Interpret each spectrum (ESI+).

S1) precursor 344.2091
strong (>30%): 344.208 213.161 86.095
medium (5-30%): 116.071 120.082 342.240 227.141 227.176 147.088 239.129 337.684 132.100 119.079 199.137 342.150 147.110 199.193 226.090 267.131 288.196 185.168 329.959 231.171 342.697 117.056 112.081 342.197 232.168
Small ions: 116.071 C5H10NO2+, 86.095 C5H12N+. Retention time: 2.9 min.

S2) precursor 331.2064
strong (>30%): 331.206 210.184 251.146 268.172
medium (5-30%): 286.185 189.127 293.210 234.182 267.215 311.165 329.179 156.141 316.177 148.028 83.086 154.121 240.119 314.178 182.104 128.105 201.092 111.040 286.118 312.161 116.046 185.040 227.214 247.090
Neutral losses: NH3 to 314.178, CH3NO to 286.185. Small ions: 83.086 C6H11+. Candidate ion formulas, none certain: C16H31N2O3S+ (41% of fragment height). Retention time: 3.9 min.

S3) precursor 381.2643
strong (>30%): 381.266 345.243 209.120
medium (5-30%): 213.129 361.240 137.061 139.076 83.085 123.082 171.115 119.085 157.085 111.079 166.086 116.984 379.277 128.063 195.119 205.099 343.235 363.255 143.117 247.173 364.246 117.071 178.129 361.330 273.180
Neutral losses: 2 H2O to 345.243. Small ions: 139.076 C8H11O2+, 119.085 C9H11+, 83.085 C6H11+. Retention time: 4.8 min.

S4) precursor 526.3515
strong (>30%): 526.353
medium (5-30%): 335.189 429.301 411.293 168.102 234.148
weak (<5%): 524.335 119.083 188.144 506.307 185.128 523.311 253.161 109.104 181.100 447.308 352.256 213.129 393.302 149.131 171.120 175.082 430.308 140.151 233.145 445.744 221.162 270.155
No annotation. Retention time: 5.4 min.

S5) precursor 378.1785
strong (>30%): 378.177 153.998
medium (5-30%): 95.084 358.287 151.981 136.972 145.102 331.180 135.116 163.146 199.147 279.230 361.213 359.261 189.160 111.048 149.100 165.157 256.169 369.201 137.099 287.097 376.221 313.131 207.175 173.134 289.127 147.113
Small ions: 145.102 C11H13+, 135.116 C10H15+. Retention time: 5.9 min.

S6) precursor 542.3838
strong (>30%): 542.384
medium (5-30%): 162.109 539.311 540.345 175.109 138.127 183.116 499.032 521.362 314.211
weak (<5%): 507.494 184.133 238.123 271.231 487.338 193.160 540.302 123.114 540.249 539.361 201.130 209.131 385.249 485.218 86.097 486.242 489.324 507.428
Small ions: 138.127 C9H16N+, 86.097 C5H12N+. Retention time: 6.1 min.

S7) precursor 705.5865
strong (>30%): 184.073 [C5H15NO4P+]
medium (5-30%): 705.588 [C39H82N2O6P+ (precursor)] 703.571 703.504
weak (<5%): 185.072 702.509 86.095
Ion formula C39H82N2O6P+; adduct and structure open. Likely class: Sphingolipids. Retention time: 10.9 min.

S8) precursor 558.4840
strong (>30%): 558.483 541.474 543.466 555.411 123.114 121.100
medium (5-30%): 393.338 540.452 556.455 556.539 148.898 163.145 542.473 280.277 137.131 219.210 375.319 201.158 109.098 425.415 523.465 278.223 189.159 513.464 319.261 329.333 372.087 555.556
Small ions: 137.131 C10H17+, 121.100 C9H13+. Retention time: 12.2 min.

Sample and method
Species: Mus musculus
MS platform: maXis
Antibiotics: none
Strain: C57Bl/6
Material: feces
Genotype: Cd8a knockout
Treatment: high-fat diet
Health: NASH, obesity, CD8KO
Extract: ethanol-water (9:1)
Method: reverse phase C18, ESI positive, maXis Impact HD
Time: 6 months
Study: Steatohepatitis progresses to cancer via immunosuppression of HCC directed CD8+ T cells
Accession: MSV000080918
